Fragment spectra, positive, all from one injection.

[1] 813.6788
65.039 (1), 86.094 (2), 86.098 (5), 89.041 (2), 120.080 (2), 124.998 (5, C4HN2O3+), 125.007 (2), 184.074 (100, C5H15NO4P+), 185.080 (8), 200.143 (2), 211.141 (2), 253.163 (1), 259.976 (1), 338.306 (1), 343.176 (1), 367.702 (2), 407.992 (1), 418.918 (2), 437.911 (2), 533.639 (2), 550.330 (2), 568.833 (1), 622.676 (1), 625.716 (1), 628.195 (2), 648.168 (2), 734.884 (3), 737.663 (2), 748.898 (4), 754.380 (2), 765.715 (2), 769.492 (2), 787.797 (1), 799.738 (1), 799.876 (2), 813.679 (13, C47H94N2O6P+ (precursor))
Likely formula C47H93N2O6P ([M+H]+, ion C47H94N2O6P+). Likely class: Sphingolipids. (p = 0.84) The spectrum may be mixed. It comes off at 7.0 min. Energy setting: 15.

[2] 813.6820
86.097 (11, C5H12N+), 98.983 (1), 125.002 (6), 184.074 (100, C5H15NO4P+), 185.074 (6), 225.826 (2), 254.935 (1), 256.090 (1), 270.162 (1), 282.863 (1), 335.032 (1), 402.178 (1), 416.708 (2), 447.336 (1), 498.177 (1), 569.809 (2), 597.130 (2), 619.914 (1), 621.284 (1), 622.107 (1), 625.341 (2), 629.151 (1), 632.366 (1), 654.378 (2), 670.705 (1), 673.518 (1), 675.526 (2), 684.316 (1), 734.846 (1), 743.541 (2), 758.190 (1), 795.668 (3), 796.515 (1), 800.959 (5), 807.593 (2), 813.681 (8, C47H94N2O6P+ (precursor))
[M+H]+ of SM 42:2;O2, C47H93N2O6P. This scan alone may not settle the call. (p = 0.93) The spectrum may be mixed. It comes off at 7.2 min. Energy setting: 15.

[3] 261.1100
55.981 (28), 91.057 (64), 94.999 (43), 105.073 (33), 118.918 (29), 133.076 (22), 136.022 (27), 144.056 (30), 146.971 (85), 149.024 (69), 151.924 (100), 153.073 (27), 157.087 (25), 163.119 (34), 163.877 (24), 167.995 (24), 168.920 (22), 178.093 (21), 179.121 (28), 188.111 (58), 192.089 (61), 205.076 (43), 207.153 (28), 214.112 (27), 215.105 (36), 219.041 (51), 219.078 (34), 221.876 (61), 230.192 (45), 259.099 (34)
Neutral losses: CH2O2 to 215.105. It comes off at 7.2 min. Energy setting: 15.

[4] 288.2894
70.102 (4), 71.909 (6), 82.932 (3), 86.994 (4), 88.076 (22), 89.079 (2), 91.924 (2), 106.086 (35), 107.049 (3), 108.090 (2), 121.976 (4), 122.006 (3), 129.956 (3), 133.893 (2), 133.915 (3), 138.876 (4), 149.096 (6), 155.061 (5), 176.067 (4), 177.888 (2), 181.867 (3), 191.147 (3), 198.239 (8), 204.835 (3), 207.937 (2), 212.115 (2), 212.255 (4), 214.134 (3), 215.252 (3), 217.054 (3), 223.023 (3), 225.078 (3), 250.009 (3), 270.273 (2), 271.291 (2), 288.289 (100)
Tentative composition C17H38NO2+. (p = 0.84). It comes off at 7.3 min. Energy setting: 15.

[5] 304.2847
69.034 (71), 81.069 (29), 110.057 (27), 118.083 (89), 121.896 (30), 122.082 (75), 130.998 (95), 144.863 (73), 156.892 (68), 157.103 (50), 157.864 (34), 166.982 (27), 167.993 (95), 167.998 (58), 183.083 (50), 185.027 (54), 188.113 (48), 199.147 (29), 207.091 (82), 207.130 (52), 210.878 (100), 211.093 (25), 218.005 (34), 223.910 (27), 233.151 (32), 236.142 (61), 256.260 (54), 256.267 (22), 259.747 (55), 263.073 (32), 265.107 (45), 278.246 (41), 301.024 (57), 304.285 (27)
Composition C17H38NO3+; not identified further. This scan alone may not settle the call. Much of the strong signal is not assigned to this ion. It comes off at 7.5 min. Energy setting: 15.

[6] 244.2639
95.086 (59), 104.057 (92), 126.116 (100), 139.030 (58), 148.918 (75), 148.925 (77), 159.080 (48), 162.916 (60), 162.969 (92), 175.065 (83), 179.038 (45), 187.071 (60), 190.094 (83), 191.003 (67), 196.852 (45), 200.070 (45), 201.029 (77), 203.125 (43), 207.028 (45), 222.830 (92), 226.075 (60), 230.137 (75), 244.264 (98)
Tentative composition C15H34NO+. This scan alone may not settle the call. Much of the strong signal is not assigned to this ion. It comes off at 7.5 min. Energy setting: 15.

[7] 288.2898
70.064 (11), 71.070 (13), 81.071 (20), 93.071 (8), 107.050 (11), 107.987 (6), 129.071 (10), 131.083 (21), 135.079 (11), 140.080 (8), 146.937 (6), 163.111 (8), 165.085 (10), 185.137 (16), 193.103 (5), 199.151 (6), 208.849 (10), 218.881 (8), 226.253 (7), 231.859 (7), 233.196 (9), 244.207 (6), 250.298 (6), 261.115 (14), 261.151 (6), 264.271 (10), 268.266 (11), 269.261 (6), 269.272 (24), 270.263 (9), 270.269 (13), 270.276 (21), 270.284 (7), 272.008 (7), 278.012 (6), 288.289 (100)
Tentative composition C17H38NO2+. This scan alone may not settle the call. It comes off at 7.6 min. Energy setting: 15.

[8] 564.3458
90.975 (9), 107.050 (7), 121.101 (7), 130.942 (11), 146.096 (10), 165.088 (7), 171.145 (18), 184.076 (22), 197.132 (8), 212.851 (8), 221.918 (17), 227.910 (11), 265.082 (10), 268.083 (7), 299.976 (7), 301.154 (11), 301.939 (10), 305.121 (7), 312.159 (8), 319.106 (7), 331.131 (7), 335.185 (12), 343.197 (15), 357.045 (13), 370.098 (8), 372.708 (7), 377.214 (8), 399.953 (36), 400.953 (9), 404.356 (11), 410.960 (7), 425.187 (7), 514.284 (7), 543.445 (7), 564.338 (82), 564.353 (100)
Unassigned. The spectrum may be mixed. It comes off at 7.7 min. Energy setting: 15.

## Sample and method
Acquired on: Waters SYNAPT G2-S
